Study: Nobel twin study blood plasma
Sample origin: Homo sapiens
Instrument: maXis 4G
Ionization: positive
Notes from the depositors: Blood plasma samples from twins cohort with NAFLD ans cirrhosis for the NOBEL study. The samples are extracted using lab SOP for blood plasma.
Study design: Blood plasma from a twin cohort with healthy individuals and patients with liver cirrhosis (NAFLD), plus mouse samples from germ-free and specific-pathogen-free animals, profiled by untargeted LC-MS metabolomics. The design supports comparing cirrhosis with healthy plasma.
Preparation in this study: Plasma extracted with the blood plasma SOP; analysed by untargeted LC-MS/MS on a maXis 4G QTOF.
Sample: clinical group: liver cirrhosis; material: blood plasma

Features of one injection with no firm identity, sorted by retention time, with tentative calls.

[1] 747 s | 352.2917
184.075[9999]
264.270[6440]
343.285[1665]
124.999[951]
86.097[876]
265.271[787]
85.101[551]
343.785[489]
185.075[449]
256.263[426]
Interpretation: Fragments with one fitting formula: 86.097 C5H12N+, 85.101 C6H13+.

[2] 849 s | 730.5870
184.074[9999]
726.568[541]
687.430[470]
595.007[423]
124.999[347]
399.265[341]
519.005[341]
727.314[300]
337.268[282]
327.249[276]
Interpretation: Probably SM 35:3;O2, C40H77N2O6P, as [M+NH4]+.
Annotated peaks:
184.074: C5H15NO4P+

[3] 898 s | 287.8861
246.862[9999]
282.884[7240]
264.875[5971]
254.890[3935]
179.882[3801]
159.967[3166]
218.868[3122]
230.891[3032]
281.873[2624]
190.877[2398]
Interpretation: Likely inorganic or metal-containing ion.

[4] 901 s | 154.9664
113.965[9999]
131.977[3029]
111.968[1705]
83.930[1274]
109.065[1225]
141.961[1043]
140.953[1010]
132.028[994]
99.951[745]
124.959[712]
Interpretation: Likely inorganic or metal-containing ion.

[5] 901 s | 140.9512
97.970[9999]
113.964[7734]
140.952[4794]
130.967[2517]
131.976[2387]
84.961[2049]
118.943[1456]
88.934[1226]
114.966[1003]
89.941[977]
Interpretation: Likely inorganic or metal-containing ion.
